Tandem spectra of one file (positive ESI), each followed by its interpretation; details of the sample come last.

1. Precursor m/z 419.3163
(85.1015 54) = C6H13+
(90.9769 23)
(149.0237 100) = C8H5O3+
(383.3919 5)
Identity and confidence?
Tentatively Diisononyl phthalate, CC(C)CCCCCCOC(=O)c1ccccc1C(=O)OCCCCCCC(C)C or a related isomer (C26H42O4, [M+H]+). Class: Benzene and substituted derivatives. Observed at 8.5 min.
Possible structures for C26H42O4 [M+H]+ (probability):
- Diisononyl phthalate, CC(C)CCCCCCOC(=O)c1ccccc1C(=O)OCCCCCCC(C)C (0.64)
- Bis(3,5,5-trimethylhexyl) phthalate, CC(CCOC(=O)c1ccccc1C(=O)OCCC(C)CC(C)(C)C)CC(C)(C)C (0.04)
- something else (0.32)

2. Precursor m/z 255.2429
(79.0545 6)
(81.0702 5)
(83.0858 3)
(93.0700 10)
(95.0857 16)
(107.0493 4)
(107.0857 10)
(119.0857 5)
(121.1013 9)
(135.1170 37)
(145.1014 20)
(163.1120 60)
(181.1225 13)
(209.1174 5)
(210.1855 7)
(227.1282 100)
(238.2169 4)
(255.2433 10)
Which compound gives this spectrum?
Fragments with one fitting formula: 95.0857 C7H11+, 81.0702 C6H9+. Observed at 9.4 min.

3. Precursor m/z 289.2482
(90.9768 56)
(98.8910 2)
(121.1015 2)
(125.0965 3)
(149.1324 9) = C11H17+
(159.1171 4)
(166.0974 4)
(166.1598 2)
(167.1428 3)
(212.1648 100) = C12H22NO2+ loss of C3H11NO
(220.9348 22)
(244.1908 22) = C13H26NO3+ loss of C2H7N
(245.1752 9)
(260.9130 2)
What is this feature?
Ion formula probably C15H33N2O3+. Observed at 8.4 min.

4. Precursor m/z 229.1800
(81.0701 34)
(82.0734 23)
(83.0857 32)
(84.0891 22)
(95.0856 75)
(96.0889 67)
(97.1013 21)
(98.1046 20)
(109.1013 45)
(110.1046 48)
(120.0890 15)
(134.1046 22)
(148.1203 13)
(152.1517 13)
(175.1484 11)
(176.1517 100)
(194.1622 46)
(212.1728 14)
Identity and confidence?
C13H25O3+; most likely C13H24O3 as [M+H]+. No structure assigned. Some main peaks are unassigned, so the spectrum may be mixed. Observed at 9.4 min.

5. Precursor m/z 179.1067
(91.0544 9) = C7H7+ loss of C4H8O2
(92.0577 10)
(103.0755 8) = C5H11O2+ loss of C6H4
(105.0338 4) = C7H5O+ loss of C4H10O
(119.0492 18) = C8H7O+ loss of C3H8O
(120.0527 38)
(121.1017 2) = C9H13+ loss of C2H2O2
(133.1010 2) = C10H13+ loss of CH2O2
(151.0755 16) = C9H11O2+ loss of C2H4
(155.9754 3)
(161.0952 3)
(179.1071 100) = C11H15O2+ (precursor)
Identity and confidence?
C11H15O2+; most likely C11H14O2 as [M+H]+. No structure assigned. A better scan would help confirm this. Observed at 9.2 min.

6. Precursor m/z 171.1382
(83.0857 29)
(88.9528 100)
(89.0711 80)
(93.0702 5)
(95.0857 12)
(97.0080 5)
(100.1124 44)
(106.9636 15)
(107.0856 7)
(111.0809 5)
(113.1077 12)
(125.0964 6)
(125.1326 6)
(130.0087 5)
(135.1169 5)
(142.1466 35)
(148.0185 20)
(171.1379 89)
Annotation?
C10H19O2+; most likely C10H18O2 as [M+H]+. No structure assigned. Some main peaks are unassigned, so the spectrum may be mixed. Observed at 8.7 min.

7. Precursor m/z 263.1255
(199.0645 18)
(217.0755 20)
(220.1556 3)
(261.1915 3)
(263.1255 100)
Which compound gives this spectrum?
Composition C13H20NaO4+; not identified further. Another ion of the same compound would help confirm this. Observed at 8.7 min.

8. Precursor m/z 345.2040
(83.0857 28) = C6H11+
(93.0701 2)
(97.1013 7) = C7H13+
(107.0856 2)
(111.0805 20) = C7H11O+
(125.0962 10) = C8H13O+
(129.0913 4) = C7H13O2+
(135.1169 7) = C10H15+
(139.0755 15) = C8H11O2+
(139.1118 2)
(153.1276 8) = C10H17O+
(157.0861 14) = C8H13O3+
(171.1018 2)
(175.0967 59) = C8H15O4+
(189.1123 13) = C9H17O4+
(309.2062 7)
(327.2163 5)
(345.2040 100) = C16H34KO5+ (precursor)
Annotation?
[M+K]+ of C16H34O5; best candidate, uncertain: CCCCCCCCOCCOCCOCCOCCO. Class: Organooxygen compounds. Another ion of the same compound would help confirm this. Observed at 9.4 min.

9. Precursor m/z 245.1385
(81.0704 5) = C6H9+
(93.0701 12) = C7H9+
(95.0852 5) = C7H11+
(121.1014 64) = C9H13+
(135.1171 11) = C10H15+
(138.0888 5)
(139.1122 29) = C9H15O+
(145.0898 6)
(145.1013 10) = C11H13+
(163.1126 29) = C11H15O+ loss of CH6O4
(181.1226 6) = C11H17O2+ loss of CH2O2 + H2O
(227.1268 38)
(230.2894 7)
(245.1383 100) = C12H21O5+ (precursor)
What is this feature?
C12H21O5+; most likely C12H20O5 as [M+H]+. No structure assigned. Observed at 8.1 min.
Possible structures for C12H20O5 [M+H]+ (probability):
- Pandangolide 1a, CC1CCCCCC(O)C(=O)C(O)CC(=O)O1 (0.05)
- 6-[5-(carboxymethyl)oxolan-2-yl]hexanoic acid, O=C(O)CCCCCC1CCC(CC(=O)O)O1 (0.05)
- O=C(O)CCCCCCCC1OC(=O)CC1O (0.03)
- something else (0.87)

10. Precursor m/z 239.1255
(89.0598 20) = C4H9O2+
(92.8663 3)
(105.0338 19) = C7H5O+
(107.0861 3) = C8H11+
(142.9391 3)
(163.0763 22)
(239.1259 100) = C11H20NaO4+ (precursor)
Identity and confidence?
Ion formula probably C11H20NaO4+. Observed at 8.0 min.

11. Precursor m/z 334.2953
(83.0494 6) = C5H7O+
(86.0604 4) = C4H8NO+
(88.0760 9) = C4H10NO+
(101.0600 30) = C5H9O2+
(107.0858 5) = C8H11+
(111.0443 54) = C6H7O2+
(129.0548 40) = C6H9O3+
(130.0866 6) = C6H12NO2+
(135.1171 17) = C10H15+
(147.0655 22) = C6H11O4+
(153.1277 40) = C10H17O+
(171.1383 42) = C10H19O2+
(204.1599 6) = C10H22NO3+
(260.2210 7)
(281.1747 19)
(299.1854 20)
(317.1960 6)
(334.2956 100) = C18H40NO4+ (precursor)
What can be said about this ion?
Ion formula probably C18H40NO4+. Observed at 8.6 min.

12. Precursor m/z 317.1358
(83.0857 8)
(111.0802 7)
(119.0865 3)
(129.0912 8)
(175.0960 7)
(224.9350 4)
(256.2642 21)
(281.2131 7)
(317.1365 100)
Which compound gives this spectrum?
Fragments with one fitting formula: 129.0912 C7H13O2+, 83.0857 C6H11+. Observed at 9.2 min.

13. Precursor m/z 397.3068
(122.1021 4)
(154.1231 100) = C9H16NO+
(171.1494 74) = C9H19N2O+
(226.1794 5)
(282.2716 4)
(309.9771 4)
(355.2063 4)
(361.2851 18) = C22H37N2O2+ loss of 2 H2O
(379.3087 7)
(390.2242 5)
(392.8185 5)
Identity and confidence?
C22H41N2O4+; most likely C22H40N2O4 as [M+H]+. No structure assigned. Observed at 8.7 min.
Possible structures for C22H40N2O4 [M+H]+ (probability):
- NC(=O)CC1(CNC(=O)CCCCCCCCCCCC(=O)O)CCCCC1 (in silico) (0.11)
- something else (0.89)

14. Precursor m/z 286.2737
(86.0602 6) = C4H8NO+
(100.0758 13) = C5H10NO+
(268.2635 100) = C17H34NO+ loss of H2O
(286.2739 35) = C17H36NO2+ (precursor)
What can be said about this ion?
C17H36NO2+; most likely C17H35NO2 as [M+H]+. No structure assigned. Observed at 9.4 min.

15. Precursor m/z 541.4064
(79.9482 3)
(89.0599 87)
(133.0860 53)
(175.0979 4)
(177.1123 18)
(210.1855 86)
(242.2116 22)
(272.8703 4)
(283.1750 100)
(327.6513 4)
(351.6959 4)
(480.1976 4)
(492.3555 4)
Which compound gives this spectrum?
Fragments with one fitting formula: 133.0860 C6H13O3+, 89.0599 C4H9O2+. Commonly read as 133.0860 (polyethylene glycol unit), 89.0599 (polyethylene glycol unit), though other structures fit. Tentative formulas, best first: C26H57N2O9+ (score 0.17, explains 80%). Observed at 8.2 min.

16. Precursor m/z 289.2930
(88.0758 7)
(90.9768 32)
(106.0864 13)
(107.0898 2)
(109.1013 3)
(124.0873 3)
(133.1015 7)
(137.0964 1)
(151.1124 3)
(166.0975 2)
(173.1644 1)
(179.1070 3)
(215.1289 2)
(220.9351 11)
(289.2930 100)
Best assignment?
Fragments with one fitting formula: 88.0758 C4H10NO+. Observed at 8.9 min.

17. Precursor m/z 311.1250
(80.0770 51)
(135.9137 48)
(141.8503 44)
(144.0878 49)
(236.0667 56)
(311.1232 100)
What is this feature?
Ion formula probably C14H24KO5+. Another ion of the same compound would help confirm this. Observed at 8.1 min.

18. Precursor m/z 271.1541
(81.0703 13) = C6H9+
(83.0859 20) = C6H11+
(91.0544 28) = C7H7+
(93.0701 25) = C7H9+
(99.0078 30) = C4H3O3+
(107.0493 17) = C7H7O+
(109.0287 26) = C6H5O2+
(119.0858 23) = C9H11+
(133.1014 98) = C10H13+
(143.0858 15) = C11H11+
(151.1122 39) = C10H15O+
(161.0964 100) = C11H13O+
(171.0808 23) = C12H11O+
(179.1070 59) = C11H15O2+ loss of C3H8O3
(189.0913 65) = C12H13O2+ loss of C2H10O3
(197.1173 17) = C11H17O3+ loss of C3H6O2
(207.1020 30) = C12H15O3+ loss of C2H8O2
(225.1128 77) = C12H17O4+ loss of C2H6O
Annotation?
Tentatively the lipid FA 12:3;O3 ethyl ester (C14H22O5, [M+H]+). Observed at 8.8 min.

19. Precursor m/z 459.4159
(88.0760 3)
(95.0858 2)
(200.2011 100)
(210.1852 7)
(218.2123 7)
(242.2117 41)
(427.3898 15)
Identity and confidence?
Precursor loses CH4O to 427.3898. Tentative formulas, best first: C26H55N2O4+ (score 0.43, explains 87%). Observed at 9.2 min.

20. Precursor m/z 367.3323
(166.1590 2) = C11H20N+
(183.1858 48) = C11H23N2+
(184.1692 2)
(302.8896 1)
(349.3217 45) = C22H41N2O+ loss of H2O
(367.3324 100) = C22H43N2O2+ (precursor)
Which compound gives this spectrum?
[M+H]+ of C22H42N2O2, probably 1,13-diazacyclotetracosane-2,14-dione, O=C1CCCCCCCCCCNC(=O)CCCCCCCCCCN1. Class: Lactams. Observed at 9.5 min.
Possible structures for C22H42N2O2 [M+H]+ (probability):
- 1,13-diazacyclotetracosane-2,14-dione, O=C1CCCCCCCCCCNC(=O)CCCCCCCCCCN1 (0.77)
- something else (0.23)

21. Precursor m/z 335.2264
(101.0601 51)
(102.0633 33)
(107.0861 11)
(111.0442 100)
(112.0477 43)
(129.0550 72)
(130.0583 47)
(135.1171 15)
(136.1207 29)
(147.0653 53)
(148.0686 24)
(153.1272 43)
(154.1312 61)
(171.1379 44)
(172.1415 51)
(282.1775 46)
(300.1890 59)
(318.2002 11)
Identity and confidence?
Composition C16H32NO6+; not identified further. What was isolated is the M+1 isotope of that ion. Observed at 8.6 min.

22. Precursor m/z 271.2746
(240.2326 100) = C15H30NO+ loss of CH5N
(254.2486 15) = C16H32NO+ loss of NH3
(271.2744 38) = C16H35N2O+ (precursor)
Best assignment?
Tentatively N-[3-(methylamino)propyl]dodecanamide, CCCCCCCCCCCC(=O)NCCCNC or a related isomer (C16H34N2O, [M+H]+). Observed at 8.5 min.
Possible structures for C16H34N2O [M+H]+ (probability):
- N-[3-(methylamino)propyl]dodecanamide, CCCCCCCCCCCC(=O)NCCCNC (0.67)
- something else (0.33)

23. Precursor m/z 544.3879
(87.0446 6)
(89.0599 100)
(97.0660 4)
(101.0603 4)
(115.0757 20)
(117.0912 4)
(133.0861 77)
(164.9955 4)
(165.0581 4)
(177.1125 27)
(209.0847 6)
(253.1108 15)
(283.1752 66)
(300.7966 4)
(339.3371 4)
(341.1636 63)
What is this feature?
Fragments with one fitting formula: 133.0861 C6H13O3+, 115.0757 C6H11O2+, 89.0599 C4H9O2+, 87.0446 C4H7O2+. Commonly read as 133.0861 (polyethylene glycol unit), 89.0599 (polyethylene glycol unit), though other structures fit. Observed at 9.3 min.

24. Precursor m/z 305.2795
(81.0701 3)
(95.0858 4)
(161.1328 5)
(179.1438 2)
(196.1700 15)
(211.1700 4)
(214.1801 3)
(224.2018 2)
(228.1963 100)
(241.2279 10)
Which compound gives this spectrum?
Tentative formulas, best first: C16H37N2O3+ (score 0.54, explains 71%). The first would be C16H36N2O3 as [M+H]+. Assuming C16H37N2O3+: peaks explained: 241.2279 C14H29N2O+, 228.1963 C13H26NO2+, 161.1328 C12H17+, 95.0858 C7H11+. Observed at 8.6 min.

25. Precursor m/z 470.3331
(89.0600 60) = C4H9O2+
(101.0455 3)
(109.1018 4) = C8H13+
(119.0862 4) = C9H11+
(133.0860 100) = C6H13O3+
(137.0967 18) = C9H13O+
(177.1131 13) = C8H17O4+
(180.2260 3)
(200.1641 6) = C11H22NO2+
(211.0939 4)
(215.1647 16) = C12H23O3+
(221.1389 13) = C10H21O5+
(239.1497 4) = C10H23O6+
(298.8984 3)
(320.0045 4)
(424.2484 7)
What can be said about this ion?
Ion formula probably C22H48NO9+. Observed at 8.8 min.

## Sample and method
Instrument: Q-Exactive
Method: Q-Exactive LC-MS/MS
Run type: blank
Dataset: DOM Scripps Pier - 02162016
Tags: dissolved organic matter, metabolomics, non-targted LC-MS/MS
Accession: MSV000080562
